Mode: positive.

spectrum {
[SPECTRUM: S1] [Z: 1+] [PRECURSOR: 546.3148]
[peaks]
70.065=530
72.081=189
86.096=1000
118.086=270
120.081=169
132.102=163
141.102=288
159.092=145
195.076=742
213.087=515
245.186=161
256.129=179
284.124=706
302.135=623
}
Best ion formula, uncertain: C24H44N5O9+. This spectrum alone may not be enough to confirm it. RT 3.5 min.
Fragment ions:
  m/z 70.065 C4H8N+
  m/z 72.081 C4H10N+
  m/z 86.096 C5H12N+
  m/z 118.086 C5H12NO2+
  m/z 120.081 C8H10N+
  m/z 132.102 C6H14NO2+
  m/z 141.102 C7H13N2O+
  m/z 159.092 C10H11N2+
  m/z 195.076 C9H11N2O3+
  m/z 213.087 C9H13N2O4+
  m/z 245.186 C12H25N2O3+
  m/z 256.129 C11H18N3O4+
  m/z 284.124 C12H18N3O5+
  m/z 302.135 C12H20N3O6+

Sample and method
Source given for the study: environmental samples
Mass spectrometer: Q Exactive
Study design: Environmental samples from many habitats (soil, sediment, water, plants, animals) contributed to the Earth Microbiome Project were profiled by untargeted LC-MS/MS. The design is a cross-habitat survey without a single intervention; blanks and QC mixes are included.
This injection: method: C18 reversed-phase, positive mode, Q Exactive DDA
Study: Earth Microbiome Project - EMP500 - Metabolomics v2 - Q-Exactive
